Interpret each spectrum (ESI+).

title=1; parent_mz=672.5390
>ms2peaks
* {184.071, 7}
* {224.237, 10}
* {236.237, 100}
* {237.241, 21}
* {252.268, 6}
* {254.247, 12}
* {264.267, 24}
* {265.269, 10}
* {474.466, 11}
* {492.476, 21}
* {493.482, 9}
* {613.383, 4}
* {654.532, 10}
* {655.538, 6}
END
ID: Likely the lipid HexCer 32:1;O2 (C38H73NO8, [M+H]+). Confidence 0.73. RT 9.9 min.
Peak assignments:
- 224.237: C15H30N+
- 236.237: C16H30N+
- 252.268: C17H34N+
- 254.247: C16H32NO+
- 264.267: C18H34N+
- 474.466: C32H60NO+
- 492.476: C32H62NO2+
- 654.532: C38H72NO7+ (loss of H2O)

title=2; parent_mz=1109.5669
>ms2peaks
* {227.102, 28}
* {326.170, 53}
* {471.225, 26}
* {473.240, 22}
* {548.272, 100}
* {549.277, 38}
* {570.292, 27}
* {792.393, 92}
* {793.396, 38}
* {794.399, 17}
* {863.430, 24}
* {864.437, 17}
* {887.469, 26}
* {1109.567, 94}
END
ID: Best ion formula, uncertain: C57H77N10O13+. Confidence 0.69. RT 4.9 min.
Structure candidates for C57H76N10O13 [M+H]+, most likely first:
- 0.15 CC(NC(=O)C(NC(=O)C(N)Cc1ccccc1)C(C)C)C(=O)N1CCCC1C(=O)NC(Cc1ccccc1)C(=O)N1CCCC1C(=O)NC(CCC(=O)O)C(=O)NC(C(=O)NC(Cc1ccccc1)C(=O)NCC(=O)O)C(C)C
- 0.85 none of these

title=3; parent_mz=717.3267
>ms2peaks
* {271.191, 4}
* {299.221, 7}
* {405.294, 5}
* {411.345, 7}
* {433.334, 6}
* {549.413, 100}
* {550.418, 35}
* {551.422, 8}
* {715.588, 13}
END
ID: No confident formula. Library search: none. RT 11.2 min.

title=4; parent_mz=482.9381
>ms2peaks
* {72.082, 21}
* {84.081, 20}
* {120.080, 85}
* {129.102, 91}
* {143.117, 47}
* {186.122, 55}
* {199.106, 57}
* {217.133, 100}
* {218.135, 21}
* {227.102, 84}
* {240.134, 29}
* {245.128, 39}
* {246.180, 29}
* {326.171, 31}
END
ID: By mass alone: 84.081 C5H10N+, 72.082 C4H10N+. Possible markers: 84.081 (lysine or pipecolate immonium). No confident formula. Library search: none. RT 4.1 min.

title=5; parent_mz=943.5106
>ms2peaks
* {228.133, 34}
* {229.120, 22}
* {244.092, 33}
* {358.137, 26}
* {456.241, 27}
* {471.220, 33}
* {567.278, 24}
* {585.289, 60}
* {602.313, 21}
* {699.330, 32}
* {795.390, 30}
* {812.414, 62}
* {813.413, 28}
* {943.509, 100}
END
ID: Best ion formula, uncertain: C41H71N10O15+. Confidence 0.67. RT 4.1 min.
Peak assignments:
- 228.133: C10H18N3O3+
- 943.509: precursor

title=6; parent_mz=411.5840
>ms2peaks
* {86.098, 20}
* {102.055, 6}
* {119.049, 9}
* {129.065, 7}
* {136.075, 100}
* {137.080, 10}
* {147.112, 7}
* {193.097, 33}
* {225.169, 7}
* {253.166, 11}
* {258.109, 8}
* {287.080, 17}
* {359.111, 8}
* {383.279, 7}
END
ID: By mass alone: 102.055 C4H8NO2+, 86.098 C5H12N+. Possible markers: 86.098 (leucine or isoleucine immonium). No confident formula. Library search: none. RT 4.4 min.

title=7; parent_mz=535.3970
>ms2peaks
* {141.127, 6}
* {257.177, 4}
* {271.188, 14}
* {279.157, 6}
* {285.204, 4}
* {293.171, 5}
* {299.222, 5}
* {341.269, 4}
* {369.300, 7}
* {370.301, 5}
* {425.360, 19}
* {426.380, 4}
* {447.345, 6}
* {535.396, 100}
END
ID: Best ion formula, uncertain: C30H56NaO6+. RT 11.0 min.
Peak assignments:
- 141.127: C9H17O+
- 299.222: C17H31O4+
- 341.269: C20H37O4+
- 369.300: C22H41O4+
- 535.396: precursor

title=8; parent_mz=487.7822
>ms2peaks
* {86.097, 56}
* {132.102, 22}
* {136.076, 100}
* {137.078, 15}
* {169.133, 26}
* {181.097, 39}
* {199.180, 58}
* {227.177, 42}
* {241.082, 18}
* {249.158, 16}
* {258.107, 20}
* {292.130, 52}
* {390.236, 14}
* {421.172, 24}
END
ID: By mass alone: 86.097 C5H12N+. Possible markers: 86.097 (leucine or isoleucine immonium). No confident formula. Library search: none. RT 4.3 min.

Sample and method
Source given for the study: food metagenome
Instrument: maXis
Sample: material: cow milk; extract: ethanol; method: C18 reversed-phase UHPLC, maXis Impact, positive mode
Project: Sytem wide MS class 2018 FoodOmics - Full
